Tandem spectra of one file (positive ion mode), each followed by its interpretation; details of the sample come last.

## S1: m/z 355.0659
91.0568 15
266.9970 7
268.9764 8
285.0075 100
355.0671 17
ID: Likely siloxane background ion. Estimated probability 0.95. Eluted at 0.1 min.

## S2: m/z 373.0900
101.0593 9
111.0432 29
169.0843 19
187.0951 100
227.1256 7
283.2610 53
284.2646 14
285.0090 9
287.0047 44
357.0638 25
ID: Small ions: 101.0593 C5H9O2+. Formula: undetermined. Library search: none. Eluted at 0.2 min.

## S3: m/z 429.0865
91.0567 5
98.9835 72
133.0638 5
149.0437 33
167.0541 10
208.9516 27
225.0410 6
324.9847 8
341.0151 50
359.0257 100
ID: Likely siloxane background ion. Estimated probability 0.95. Eluted at 0.3 min.

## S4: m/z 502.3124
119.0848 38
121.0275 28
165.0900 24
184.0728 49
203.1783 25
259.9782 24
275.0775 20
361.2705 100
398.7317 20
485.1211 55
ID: Small ions: 119.0848 C9H11+. Formula: undetermined. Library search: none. Eluted at 0.4 min.

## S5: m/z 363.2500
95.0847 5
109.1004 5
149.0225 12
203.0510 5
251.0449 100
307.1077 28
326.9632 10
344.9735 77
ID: Best ion formula, uncertain: C22H35O4+. Much of the strong signal is not assigned to this ion. Eluted at 0.4 min.

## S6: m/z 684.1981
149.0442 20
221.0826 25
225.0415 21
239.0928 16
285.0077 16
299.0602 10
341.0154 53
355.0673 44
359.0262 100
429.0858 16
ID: Likely siloxane background ion. Estimated probability 0.95. Eluted at 0.5 min.

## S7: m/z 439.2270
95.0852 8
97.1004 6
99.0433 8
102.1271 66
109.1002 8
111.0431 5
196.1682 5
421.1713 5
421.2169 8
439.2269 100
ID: Neutral losses: H2O to 421.2169. Small ions: 109.1002 C8H13+, 102.1271 C6H16N+, 97.1004 C7H13+, 95.0852 C7H11+. Candidate ion formulas, none certain: C18H35N2O10+ (score 0.17, explains 62%). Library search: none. Eluted at 0.6 min.

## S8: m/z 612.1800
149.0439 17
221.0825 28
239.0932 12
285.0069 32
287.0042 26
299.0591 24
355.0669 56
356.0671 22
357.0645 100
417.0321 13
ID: Likely siloxane background ion. Estimated probability 0.95. Eluted at 0.8 min.

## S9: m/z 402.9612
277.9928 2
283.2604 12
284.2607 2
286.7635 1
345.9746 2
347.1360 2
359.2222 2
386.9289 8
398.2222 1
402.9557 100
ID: Likely inorganic or metal-containing ion. A better scan would help confirm this. Estimated probability 0.78. Eluted at 0.8 min.

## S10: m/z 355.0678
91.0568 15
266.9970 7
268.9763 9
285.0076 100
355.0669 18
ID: Likely siloxane background ion. Estimated probability 0.95. Eluted at 1.1 min.

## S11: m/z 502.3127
119.0842 40 C9H11+
121.0274 53 C7H5O2+
133.0834 21
157.0162 19
244.2179 22 C18H28+•
361.2699 100 C23H37O3+
409.1031 26
470.0417 20
484.0653 22
485.1255 46
ID: Best ion formula, uncertain: C29H44NO6+. A better scan would help confirm this. Estimated probability 0.66. Eluted at 1.4 min.

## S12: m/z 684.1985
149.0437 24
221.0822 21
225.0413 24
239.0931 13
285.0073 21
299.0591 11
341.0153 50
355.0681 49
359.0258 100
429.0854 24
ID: Likely siloxane background ion. Estimated probability 0.95. Eluted at 1.5 min.

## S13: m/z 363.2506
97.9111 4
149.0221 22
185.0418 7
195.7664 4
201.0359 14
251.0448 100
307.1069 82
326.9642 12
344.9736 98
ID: Best ion formula, uncertain: C22H35O4+. Much of the strong signal is not assigned to this ion. Eluted at 1.5 min.

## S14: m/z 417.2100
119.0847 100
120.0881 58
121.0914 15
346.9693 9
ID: Small ions: 119.0847 C9H11+. Candidate ion formulas, none certain: C21H29N4O5+ (score 0.10, explains 50%). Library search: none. Eluted at 1.7 min.

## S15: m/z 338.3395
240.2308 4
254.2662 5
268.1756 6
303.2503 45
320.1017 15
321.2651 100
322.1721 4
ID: The ion is C22H44NO+. A better scan would help confirm this. Much of the strong signal is not assigned to this ion. Eluted at 2.0 min.

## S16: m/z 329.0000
96.9944 15 CH5O3S+
98.9835 100 C2H4KO2+
149.0622 5 C6H13O2S+
174.9908 16
176.9875 7 C6H6KN2S+
268.9753 9
310.0383 8
311.0382 5
ID: Best ion formula, uncertain: C10H14KN2O4S2+. Estimated probability 0.50. Eluted at 2.4 min.
Structure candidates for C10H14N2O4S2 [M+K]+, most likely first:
  sultiame, NS(=O)(=O)c1ccc(N2CCCCS2(=O)=O)cc1, p=0.43
  other, p=0.57

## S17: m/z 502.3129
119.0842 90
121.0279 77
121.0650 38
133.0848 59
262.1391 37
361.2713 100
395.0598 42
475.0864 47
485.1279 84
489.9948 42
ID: Best ion formula, uncertain: C29H44NO6+. A better scan would help confirm this. Eluted at 2.5 min.

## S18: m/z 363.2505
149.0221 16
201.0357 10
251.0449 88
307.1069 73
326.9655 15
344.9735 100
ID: Best ion formula, uncertain: C22H35O4+. Much of the strong signal is not assigned to this ion. Eluted at 2.5 min.

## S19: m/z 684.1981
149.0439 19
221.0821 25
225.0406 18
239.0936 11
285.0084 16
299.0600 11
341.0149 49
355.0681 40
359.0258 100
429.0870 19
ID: Likely siloxane background ion. Estimated probability 0.95. Eluted at 2.6 min.

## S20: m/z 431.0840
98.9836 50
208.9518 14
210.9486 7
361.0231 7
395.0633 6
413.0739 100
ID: Likely inorganic or metal-containing ion. A better scan would help confirm this. Estimated probability 0.54. Eluted at 2.8 min.

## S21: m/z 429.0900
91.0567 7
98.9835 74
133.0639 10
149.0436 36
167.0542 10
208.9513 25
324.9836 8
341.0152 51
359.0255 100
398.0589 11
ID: Likely siloxane background ion. Estimated probability 0.95. Eluted at 2.8 min.

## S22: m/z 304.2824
118.0854 3 C5H12NO2+
122.0803 15 C4H12NO3+
175.0014 2
204.0426 2
220.0372 2
232.0374 3
256.2615 38 C16H34NO+ loss of CH4O2
286.2716 3 C17H36NO2+ loss of H2O
304.2821 100 precursor
ID: Tentatively N,N-bis(2-hydroxyethyl)tridecan-1-amine oxide, CCCCCCCCCCCCC[N+]([O-])(CCO)CCO or a related isomer (C17H37NO3, [M+H]+). Estimated probability 0.66. Eluted at 2.9 min.
Structure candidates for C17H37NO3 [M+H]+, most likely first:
  N,N-bis(2-hydroxyethyl)tridecan-1-amine oxide, CCCCCCCCCCCCC[N+]([O-])(CCO)CCO, p=0.66
  CC(C)CCCCCCCCCC[N+]([O-])(CCO)CCO (in silico), p=0.03
  other, p=0.31

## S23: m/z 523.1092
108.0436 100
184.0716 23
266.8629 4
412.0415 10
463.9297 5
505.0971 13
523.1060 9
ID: Neutral losses: H2O to 505.0971. Candidate ion formulas, none certain: C29H19N2O8+ (score 0.62, explains 58%); C21H23N4O10S+ (score 0.23, explains 58%); C27H20N2NaO8+ (score 0.14, explains 63%). If right, neutral C29H18N2O8, [M+H]+. Assuming C29H19N2O8+: fragments: 505.0971 C29H17N2O7+, 108.0436 C6H6NO+. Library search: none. Eluted at 2.9 min.

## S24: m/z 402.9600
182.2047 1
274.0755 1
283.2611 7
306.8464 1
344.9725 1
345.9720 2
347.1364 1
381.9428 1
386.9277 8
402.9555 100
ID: Likely inorganic or metal-containing ion. Estimated probability 0.80. Eluted at 2.9 min.

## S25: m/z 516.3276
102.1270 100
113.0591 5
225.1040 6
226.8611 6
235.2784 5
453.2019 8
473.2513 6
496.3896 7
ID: Small ions: 113.0591 C6H9O2+, 102.1270 C6H16N+. Candidate ion formulas, none certain: C30H46NO6+ (score 0.19, explains 45%). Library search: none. Eluted at 3.0 min.

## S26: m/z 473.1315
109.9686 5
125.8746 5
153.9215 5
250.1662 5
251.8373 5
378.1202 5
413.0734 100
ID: Candidate ion formulas, none certain: C21H26N2NaO7S+ (score 0.11, explains 72%). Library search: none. Eluted at 3.2 min.

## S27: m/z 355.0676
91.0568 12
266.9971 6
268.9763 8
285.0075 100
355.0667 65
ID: Likely siloxane background ion. Estimated probability 0.95. Eluted at 3.3 min.

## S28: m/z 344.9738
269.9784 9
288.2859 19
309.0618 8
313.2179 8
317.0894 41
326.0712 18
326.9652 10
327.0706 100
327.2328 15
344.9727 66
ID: Formula: undetermined. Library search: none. Eluted at 3.5 min.

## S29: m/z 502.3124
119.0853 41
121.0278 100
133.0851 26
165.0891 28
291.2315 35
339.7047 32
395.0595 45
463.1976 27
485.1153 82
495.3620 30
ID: Best ion formula, uncertain: C29H44NO6+. Much of the strong signal is not assigned to this ion. Eluted at 3.5 min.

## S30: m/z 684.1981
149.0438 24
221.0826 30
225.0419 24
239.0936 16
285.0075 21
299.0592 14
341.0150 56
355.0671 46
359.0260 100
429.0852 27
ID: Likely siloxane background ion. Estimated probability 0.95. Eluted at 3.6 min.

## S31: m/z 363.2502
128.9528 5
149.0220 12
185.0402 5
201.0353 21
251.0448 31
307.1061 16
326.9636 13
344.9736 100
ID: Best ion formula, uncertain: C22H35O4+. Much of the strong signal is not assigned to this ion. Eluted at 3.7 min.

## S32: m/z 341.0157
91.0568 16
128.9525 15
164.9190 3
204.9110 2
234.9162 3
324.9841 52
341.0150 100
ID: Likely inorganic or metal-containing ion. Estimated probability 0.80. Eluted at 3.8 min.

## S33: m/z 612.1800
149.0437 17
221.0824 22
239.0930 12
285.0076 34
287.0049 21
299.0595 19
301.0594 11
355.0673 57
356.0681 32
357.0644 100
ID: Likely siloxane background ion. A better scan would help confirm this. Estimated probability 0.93. Eluted at 4.1 min.

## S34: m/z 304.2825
118.0853 1 C5H12NO2+
122.0804 8 C4H12NO3+
215.1247 1
256.2618 11 C16H34NO+ loss of CH4O2
286.2715 1 C17H36NO2+ loss of H2O
304.2825 100 precursor
ID: Tentatively N,N-bis(2-hydroxyethyl)tridecan-1-amine oxide, CCCCCCCCCCCCC[N+]([O-])(CCO)CCO or a related isomer (C17H37NO3, [M+H]+). Likely class: Organonitrogen compounds. Estimated probability 0.52. Eluted at 4.1 min.
Structure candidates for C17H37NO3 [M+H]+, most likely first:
  N,N-bis(2-hydroxyethyl)tridecan-1-amine oxide, CCCCCCCCCCCCC[N+]([O-])(CCO)CCO, p=0.39
  other, p=0.61

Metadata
Species: Homo sapiens
MS platform: LTQ Orbitrap Velos
Preparation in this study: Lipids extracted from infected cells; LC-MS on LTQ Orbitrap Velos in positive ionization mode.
Run details: treatment: icSARS-CoV infection; time: 0 h post-infection; material: cells; method: lipidomics, positive ionization, LTQ Orbitrap Velos; strain: 2B4; dose: MOI 5
Dataset: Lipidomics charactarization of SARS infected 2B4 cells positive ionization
Tags: proteomics
Repository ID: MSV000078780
